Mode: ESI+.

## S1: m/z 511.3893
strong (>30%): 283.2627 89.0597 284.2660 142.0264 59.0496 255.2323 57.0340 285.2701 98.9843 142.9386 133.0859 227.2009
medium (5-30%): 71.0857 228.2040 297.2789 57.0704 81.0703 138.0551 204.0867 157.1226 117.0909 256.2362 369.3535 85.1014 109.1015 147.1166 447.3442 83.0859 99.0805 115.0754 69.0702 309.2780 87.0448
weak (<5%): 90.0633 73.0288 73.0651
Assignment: Fragments with one fitting formula: 157.1226 C9H17O2+, 147.1166 C11H15+, 138.0551 C7H8NO2+, 117.0909 C6H13O2+, 115.0754 C6H11O2+, 109.1015 C8H13+, 99.0805 C6H11O+, 89.0597 C4H9O2+, 85.1014 C6H13+, 83.0859 C6H11+, 81.0703 C6H9+, 71.0857 C5H11+, 69.0702 C5H9+, 59.0496 C3H7O+, 57.0340 C3H5O+. Commonly read as 89.0597 (polyethylene glycol unit), though other structures fit. tR 8.0 min.

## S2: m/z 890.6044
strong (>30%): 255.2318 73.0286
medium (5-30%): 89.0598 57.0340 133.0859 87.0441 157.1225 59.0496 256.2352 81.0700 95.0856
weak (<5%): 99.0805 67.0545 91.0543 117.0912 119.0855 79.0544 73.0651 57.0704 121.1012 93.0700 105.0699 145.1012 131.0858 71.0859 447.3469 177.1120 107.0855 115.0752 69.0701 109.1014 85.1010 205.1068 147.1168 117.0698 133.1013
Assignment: Fragments with one fitting formula: 157.1225 C9H17O2+, 95.0856 C7H11+, 89.0598 C4H9O2+, 87.0441 C4H7O2+, 81.0700 C6H9+, 73.0286 C3H5O2+, 59.0496 C3H7O+, 57.0340 C3H5O+. Commonly read as 89.0598 (polyethylene glycol unit), though other structures fit. tR 7.6 min.

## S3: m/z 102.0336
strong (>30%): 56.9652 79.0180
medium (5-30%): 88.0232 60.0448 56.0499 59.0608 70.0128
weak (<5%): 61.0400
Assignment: No confident match or formula. tR 7.9 min.

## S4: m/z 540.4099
strong (>30%): 255.2317 [C16H31O2+] 89.0597 [C4H9O2+] 87.0441 [C4H7O2+]
medium (5-30%): 133.0859 131.0702 [C6H11O3+] 59.0496 [C3H7O+] 256.2350 227.2005 [C14H27O2+] 175.0965 [C8H15O4+] 103.0754 [C5H11O2+] 177.1121 [C8H17O4+]
weak (<5%): 121.0859 209.1388 207.1228 107.0704 57.0703 71.0857 95.0853 85.1013
Assignment: C27H58NO9+; most likely C27H54O9 as [M+NH4]+. No structure assigned. This scan alone may not settle the call. Estimated probability 0.82. tR 7.4 min.
Chance of each structure for C27H54O9 [M+NH4]+: CCCCCCCCCCCC(=O)OCCOCCOCCOCCOCCOCCOCCOC (0.26); not listed (0.74)

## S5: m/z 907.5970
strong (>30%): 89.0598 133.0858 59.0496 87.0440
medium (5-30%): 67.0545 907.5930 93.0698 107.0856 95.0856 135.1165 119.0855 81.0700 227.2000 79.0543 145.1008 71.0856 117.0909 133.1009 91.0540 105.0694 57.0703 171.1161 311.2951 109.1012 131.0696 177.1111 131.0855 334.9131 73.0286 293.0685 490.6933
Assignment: Fragments with one fitting formula: 145.1008 C11H13+, 135.1165 C10H15+, 131.0855 C10H11+, 119.0855 C9H11+, 117.0909 C6H13O2+, 109.1012 C8H13+, 107.0856 C8H11+, 105.0694 C8H9+, 95.0856 C7H11+, 93.0698 C7H9+, 91.0540 C7H7+, 89.0598 C4H9O2+, 87.0440 C4H7O2+, 81.0700 C6H9+, 79.0543 C6H7+, 73.0286 C3H5O2+, 71.0856 C5H11+, 67.0545 C5H7+, 59.0496 C3H7O+, 57.0703 C4H9+. Commonly read as 89.0598 (polyethylene glycol unit), though other structures fit. tR 8.7 min.

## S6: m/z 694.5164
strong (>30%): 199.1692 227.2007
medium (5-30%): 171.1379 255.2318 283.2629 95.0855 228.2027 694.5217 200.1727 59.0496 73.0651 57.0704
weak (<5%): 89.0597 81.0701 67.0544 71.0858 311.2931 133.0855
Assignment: Ranked ion formulas (unconfirmed): C40H73NO6P+ 0.69. Under C40H73NO6P+: peaks explained: 283.2629 C18H35O2+, 255.2318 C16H31O2+, 227.2007 C14H27O2+, 199.1692 C12H23O2+, 171.1379 C10H19O2+, 95.0855 C7H11+, 81.0701 C6H9+, 73.0651 C4H9O+, 67.0544 C5H7+, 59.0496 C3H7O+, 57.0704 C4H9+. tR 9.0 min.

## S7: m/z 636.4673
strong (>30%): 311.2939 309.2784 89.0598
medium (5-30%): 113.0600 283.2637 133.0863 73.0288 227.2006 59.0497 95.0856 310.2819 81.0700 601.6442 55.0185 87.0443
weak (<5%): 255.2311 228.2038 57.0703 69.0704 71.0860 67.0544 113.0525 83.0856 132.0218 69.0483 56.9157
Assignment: Ranked ion formulas (unconfirmed): C33H66NO10+ 0.63. Top candidate: [M+NH4]+ of C33H62O10. Under C33H66NO10+: peaks explained: 311.2939 C20H39O2+, 309.2784 C20H37O2+, 283.2637 C18H35O2+, 255.2311 C16H31O2+, 227.2006 C14H27O2+, 113.0600 C6H9O2+, 95.0856 C7H11+, 89.0598 C4H9O2+, 87.0443 C4H7O2+, 81.0700 C6H9+, 73.0288 C3H5O2+, 69.0704 C5H9+, 59.0497 C3H7O+, 57.0703 C4H9+, 55.0185 C3H3O+. tR 8.5 min.

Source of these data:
Organism or sample type: Homo sapiens
Mass spectrometer: Q Exactive
Study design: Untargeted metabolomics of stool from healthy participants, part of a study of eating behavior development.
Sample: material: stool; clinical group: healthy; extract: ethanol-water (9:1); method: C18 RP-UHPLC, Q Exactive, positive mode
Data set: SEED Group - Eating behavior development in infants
Tags: Metabolomics
